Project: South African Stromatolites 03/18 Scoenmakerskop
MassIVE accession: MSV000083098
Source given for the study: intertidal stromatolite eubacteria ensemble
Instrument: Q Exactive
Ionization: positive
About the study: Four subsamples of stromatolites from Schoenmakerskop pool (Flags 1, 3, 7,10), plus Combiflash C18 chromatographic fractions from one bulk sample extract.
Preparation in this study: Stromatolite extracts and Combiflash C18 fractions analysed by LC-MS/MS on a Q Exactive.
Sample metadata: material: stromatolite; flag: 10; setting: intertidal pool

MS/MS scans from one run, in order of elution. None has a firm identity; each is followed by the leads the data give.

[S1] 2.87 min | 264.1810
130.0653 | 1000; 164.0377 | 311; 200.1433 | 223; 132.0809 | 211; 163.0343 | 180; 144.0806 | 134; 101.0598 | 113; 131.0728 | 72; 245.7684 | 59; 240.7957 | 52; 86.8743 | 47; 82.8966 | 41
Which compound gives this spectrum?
Low-mass fragments fit 101.0598 C5H9O2+.

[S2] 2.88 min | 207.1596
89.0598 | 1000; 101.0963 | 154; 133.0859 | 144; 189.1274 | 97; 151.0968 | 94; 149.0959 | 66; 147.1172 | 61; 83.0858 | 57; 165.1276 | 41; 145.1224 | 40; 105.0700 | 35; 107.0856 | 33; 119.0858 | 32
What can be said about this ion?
Tentatively Triethylene glycol monobutyl ether, CCCCOCCOCCOCCO (C10H22O4, [M+H]+). Likely class: Organooxygen compounds. Estimated probability 0.61.
Assigned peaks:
151.0968 = C6H15O4+ (C4H8 lost)
133.0859 = C6H13O3+ (C4H10O lost)
101.0963 = C6H13O+ (C4H10O3 lost)
89.0598 = C4H9O2+ (C6H14O2 lost)
83.0858 = C6H11+ (C4H12O4 lost)
Chance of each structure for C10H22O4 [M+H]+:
0.61 Triethylene glycol monobutyl ether, CCCCOCCOCCOCCO
0.39 something else

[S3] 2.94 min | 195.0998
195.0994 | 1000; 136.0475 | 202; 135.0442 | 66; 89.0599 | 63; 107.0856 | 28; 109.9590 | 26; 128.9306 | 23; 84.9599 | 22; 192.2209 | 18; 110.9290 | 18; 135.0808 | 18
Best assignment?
Low-mass fragments fit 107.0856 C8H11+, 89.0599 C4H9O2+. Commonly read as 89.0599 (polyethylene glycol unit), though other structures fit.

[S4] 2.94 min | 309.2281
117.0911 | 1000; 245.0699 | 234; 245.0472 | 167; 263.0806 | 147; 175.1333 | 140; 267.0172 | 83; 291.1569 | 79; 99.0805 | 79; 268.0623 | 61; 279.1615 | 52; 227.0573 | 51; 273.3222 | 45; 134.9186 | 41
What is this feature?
Ion C15H33O6+, likely [M+H]+ of C15H32O6; structure open. A better scan would help confirm this. Estimated probability 0.90.
Assigned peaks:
175.1333 = C9H19O3+ (C6H14O3 lost)
117.0911 = C6H13O2+ (C9H20O4 lost)
99.0805 = C6H11O+
Chance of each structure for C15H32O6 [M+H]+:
0.24 PPG (5), CC(O)COC(C)COC(C)COC(C)COC(C)CO
0.05 OCCCOCCCOCCCOCCCOCCCO
0.05 CC(O)COCC(C)OC(C)COCC(C)OC(C)CO
0.03 COC(C)COCC(C)OCCOC(C)COCC(C)O
0.63 something else

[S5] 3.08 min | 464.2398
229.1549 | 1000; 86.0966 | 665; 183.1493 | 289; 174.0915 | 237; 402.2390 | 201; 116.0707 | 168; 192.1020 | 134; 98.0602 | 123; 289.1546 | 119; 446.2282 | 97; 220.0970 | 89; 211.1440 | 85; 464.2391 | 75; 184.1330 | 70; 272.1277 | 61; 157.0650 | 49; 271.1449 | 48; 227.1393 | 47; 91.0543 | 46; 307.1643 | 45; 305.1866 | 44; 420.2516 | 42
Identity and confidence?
Ion C23H34N3O7+, likely [M+H]+ of C23H33N3O7; structure open. Estimated probability 0.89.
Assigned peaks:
464.2391 = C23H34N3O7+ (precursor)
446.2282 = C23H32N3O6+ (H2O lost)
420.2516 = C22H34N3O5+ (CO2 lost)
402.2390 = C22H32N3O4+ (CH2O3 lost)
307.1643 = C16H23N2O4+ (C7H11NO3 lost)
305.1866 = C17H25N2O3+ (C6H9NO4 lost)
289.1546 = C16H21N2O3+ (C7H13NO4 lost)
272.1277 = C16H18NO3+ (C7H16N2O4 lost)
271.1449 = C16H19N2O2+ (C7H15NO5 lost)
229.1549 = C11H21N2O3+
227.1393 = C11H19N2O3+
220.0970 = C12H14NO3+
211.1440 = C11H19N2O2+
192.1020 = C11H14NO2+
184.1330 = C10H18NO2+
183.1493 = C10H19N2O+
174.0915 = C11H12NO+
157.0650 = C11H9O+
116.0707 = C5H10NO2+
98.0602 = C5H8NO+
91.0543 = C7H7+
86.0966 = C5H12N+

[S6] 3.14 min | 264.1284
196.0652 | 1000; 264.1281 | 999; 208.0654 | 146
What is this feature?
Tentatively CSc1nc(NCC=C(C)C)c2ncn(C)c2n1 or a related isomer (C12H17N5S, [M+H]+). Likely class: Imidazopyrimidines. Estimated probability 0.51.
Assigned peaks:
264.1281 = C12H18N5S+ (precursor)
208.0654 = C8H10N5S+ (C4H8 lost)
196.0652 = C7H10N5S+ (C5H8 lost)
Chance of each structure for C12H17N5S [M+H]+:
0.50 CSc1nc(NCC=C(C)C)c2ncn(C)c2n1
0.09 CSc1nc(NCC=C(C)C)c2c(ncn2C)n1
0.03 CSc1nc(NCC=C(C)C)c2n[nH]c(C)c2n1
0.38 something else

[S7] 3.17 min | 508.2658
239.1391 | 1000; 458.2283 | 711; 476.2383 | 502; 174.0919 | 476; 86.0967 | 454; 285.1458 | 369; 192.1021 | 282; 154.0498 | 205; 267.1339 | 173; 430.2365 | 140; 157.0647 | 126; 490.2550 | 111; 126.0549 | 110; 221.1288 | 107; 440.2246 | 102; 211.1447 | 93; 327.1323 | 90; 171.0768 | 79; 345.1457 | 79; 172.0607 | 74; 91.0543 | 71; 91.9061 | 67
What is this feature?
Tentative composition C25H38N3O8+. Estimated probability 0.51.
Assigned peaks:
490.2550 = C25H36N3O7+ (H2O lost)
476.2383 = C24H34N3O7+ (CH4O lost)
458.2283 = C24H32N3O6+ (CH6O2 lost)
345.1457 = C18H21N2O5+ (C7H17NO3 lost)
285.1458 = C13H21N2O5+
267.1339 = C13H19N2O4+
239.1391 = C12H19N2O3+
221.1288 = C12H17N2O2+
211.1447 = C11H19N2O2+
192.1021 = C11H14NO2+
174.0919 = C11H12NO+
172.0607 = C7H10NO4+
171.0768 = C7H11N2O3+
157.0647 = C11H9O+
154.0498 = C7H8NO3+
126.0549 = C6H8NO2+
91.0543 = C7H7+
86.0967 = C5H12N+

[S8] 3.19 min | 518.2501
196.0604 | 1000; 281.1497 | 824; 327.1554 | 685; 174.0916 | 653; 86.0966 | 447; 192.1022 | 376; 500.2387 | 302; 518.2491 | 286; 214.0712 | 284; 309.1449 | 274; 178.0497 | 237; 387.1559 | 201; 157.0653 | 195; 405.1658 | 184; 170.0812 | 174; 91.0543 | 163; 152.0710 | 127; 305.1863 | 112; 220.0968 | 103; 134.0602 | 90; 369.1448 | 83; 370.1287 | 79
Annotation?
Tentative composition C26H36N3O8+. Estimated probability 0.69.
Assigned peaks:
518.2491 = C26H36N3O8+ (precursor)
500.2387 = C26H34N3O7+ (H2O lost)
405.1658 = C20H25N2O7+ (C6H11NO lost)
387.1559 = C20H23N2O6+ (C6H13NO2 lost)
370.1287 = C20H20NO6+ (C6H16N2O2 lost)
369.1448 = C20H21N2O5+ (C6H15NO3 lost)
327.1554 = C15H23N2O6+ (C11H13NO2 lost)
309.1449 = C15H21N2O5+
305.1863 = C17H25N2O3+
281.1497 = C14H21N2O4+
220.0968 = C12H14NO3+
214.0712 = C9H12NO5+
196.0604 = C9H10NO4+
192.1022 = C11H14NO2+
178.0497 = C9H8NO3+
174.0916 = C11H12NO+
170.0812 = C8H12NO3+
157.0653 = C11H9O+
152.0710 = C8H10NO2+
134.0602 = C8H8NO+
91.0543 = C7H7+
86.0966 = C5H12N+

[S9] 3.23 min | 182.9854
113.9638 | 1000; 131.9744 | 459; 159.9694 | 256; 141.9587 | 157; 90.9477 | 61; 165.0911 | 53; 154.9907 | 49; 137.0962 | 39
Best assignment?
Reads as inorganic or metal-containing ion. Estimated probability 0.80.

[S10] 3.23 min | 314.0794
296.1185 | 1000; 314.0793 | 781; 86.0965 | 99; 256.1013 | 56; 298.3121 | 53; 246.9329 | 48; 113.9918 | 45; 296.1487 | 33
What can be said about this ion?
Composition C18H13NNaO3+; not identified further. Another ion of the same compound would help confirm this.

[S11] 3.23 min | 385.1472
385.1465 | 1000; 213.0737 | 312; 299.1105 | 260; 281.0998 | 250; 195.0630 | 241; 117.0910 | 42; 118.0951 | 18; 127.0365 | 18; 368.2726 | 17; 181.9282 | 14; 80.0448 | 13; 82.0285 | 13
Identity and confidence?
Tentatively CC(O)CC(=O)OC(C)CC(=O)OC(C)CC(=O)OC(C)CC(=O)O or a related isomer (C16H26O9, [M+Na]+). Likely class: Carboxylic acids and derivatives. Estimated probability 0.53.
Assigned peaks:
385.1465 = C16H26NaO9+ (precursor)
299.1105 = C12H20NaO7+ (C4H6O2 lost)
281.0998 = C12H18NaO6+ (C4H8O3 lost)
213.0737 = C8H14NaO5+ (C8H12O4 lost)
195.0630 = C8H12NaO4+ (C8H14O5 lost)
127.0365 = C4H8NaO3+
117.0910 = C6H13O2+
Chance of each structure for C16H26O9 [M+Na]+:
0.46 CC(O)CC(=O)OC(C)CC(=O)OC(C)CC(=O)OC(C)CC(=O)O
0.54 something else

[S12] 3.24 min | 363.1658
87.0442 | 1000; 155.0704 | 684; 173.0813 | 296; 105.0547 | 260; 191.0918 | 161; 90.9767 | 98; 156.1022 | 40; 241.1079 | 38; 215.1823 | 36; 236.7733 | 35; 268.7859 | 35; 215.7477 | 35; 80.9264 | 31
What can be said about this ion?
Tentatively CC(O)CC(=O)OC(C)CC(=O)OC(C)CC(=O)OC(C)CC(=O)O or a related isomer (C16H26O9, [M+H]+). Likely class: Carboxylic acids and derivatives. Estimated probability 0.53.
Assigned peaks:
191.0918 = C8H15O5+ (C8H12O4 lost)
173.0813 = C8H13O4+ (C8H14O5 lost)
155.0704 = C8H11O3+
105.0547 = C4H9O3+
87.0442 = C4H7O2+
Chance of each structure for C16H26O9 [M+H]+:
0.38 CC(O)CC(=O)OC(C)CC(=O)OC(C)CC(=O)OC(C)CC(=O)O
0.62 something else

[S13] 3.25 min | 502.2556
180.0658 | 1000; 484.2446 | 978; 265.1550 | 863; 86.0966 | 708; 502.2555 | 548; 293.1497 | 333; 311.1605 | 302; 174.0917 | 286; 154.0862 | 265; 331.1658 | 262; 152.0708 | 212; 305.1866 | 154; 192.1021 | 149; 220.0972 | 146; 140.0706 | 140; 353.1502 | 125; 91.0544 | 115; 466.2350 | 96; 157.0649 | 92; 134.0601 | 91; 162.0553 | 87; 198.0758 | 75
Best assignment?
Tentative composition C26H36N3O7+. Estimated probability 0.81.
Assigned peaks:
502.2555 = C26H36N3O7+ (precursor)
484.2446 = C26H34N3O6+ (H2O lost)
466.2350 = C26H32N3O5+ (2 H2O lost)
353.1502 = C20H21N2O4+ (C6H15NO3 lost)
331.1658 = C18H23N2O4+ (C8H13NO3 lost)
311.1605 = C15H23N2O5+ (C11H13NO2 lost)
305.1866 = C17H25N2O3+ (C9H11NO4 lost)
293.1497 = C15H21N2O4+
265.1550 = C14H21N2O3+
220.0972 = C12H14NO3+
198.0758 = C9H12NO4+
192.1021 = C11H14NO2+
180.0658 = C9H10NO3+
174.0917 = C11H12NO+
162.0553 = C9H8NO2+
157.0649 = C11H9O+
154.0862 = C8H12NO2+
152.0708 = C8H10NO2+
140.0706 = C7H10NO2+
134.0601 = C8H8NO+
91.0544 = C7H7+
86.0966 = C5H12N+

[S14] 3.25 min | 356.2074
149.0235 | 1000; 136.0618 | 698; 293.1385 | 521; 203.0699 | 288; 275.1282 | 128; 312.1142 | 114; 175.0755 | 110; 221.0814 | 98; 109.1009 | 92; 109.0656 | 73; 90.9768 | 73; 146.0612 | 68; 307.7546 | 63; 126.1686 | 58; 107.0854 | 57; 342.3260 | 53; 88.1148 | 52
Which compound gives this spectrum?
Ion C18H30NO6+, likely [M+NH4]+ of C18H26O6; structure open. Estimated probability 0.71.
Assigned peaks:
293.1385 = C16H21O5+ (C2H9NO lost)
275.1282 = C16H19O4+ (C2H11NO2 lost)
175.0755 = C11H11O2+ (C7H19NO4 lost)
149.0235 = C8H5O3+
109.1009 = C8H13+
109.0656 = C7H9O+
107.0854 = C8H11+

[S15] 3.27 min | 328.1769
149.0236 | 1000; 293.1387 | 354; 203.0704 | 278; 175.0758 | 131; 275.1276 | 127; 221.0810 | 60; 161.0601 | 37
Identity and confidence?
Ion C16H26NO6+, likely [M+NH4]+ of C16H22O6; structure open. Likely class: Benzene and substituted derivatives. Estimated probability 0.80.
Assigned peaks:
293.1387 = C16H21O5+ (H2O + NH3 lost)
275.1276 = C16H19O4+ (2 H2O + NH3 lost)
175.0758 = C11H11O2+ (C5H15NO4 lost)
149.0236 = C8H5O3+ (C8H21NO3 lost)
Chance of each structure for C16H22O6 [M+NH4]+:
0.10 bis(2-hydroxy-2-methylpropyl) benzene-1,4-dicarboxylate, CC(C)(O)COC(=O)c1ccc(C(=O)OCC(C)(C)O)cc1
0.04 bis(3-hydroxybutan-2-yl) benzene-1,4-dicarboxylate, CC(O)C(C)OC(=O)c1ccc(C(=O)OC(C)C(C)O)cc1
0.03 bis(2-hydroxybutyl) benzene-1,4-dicarboxylate, CCC(O)COC(=O)c1ccc(C(=O)OCC(O)CC)cc1
0.83 something else
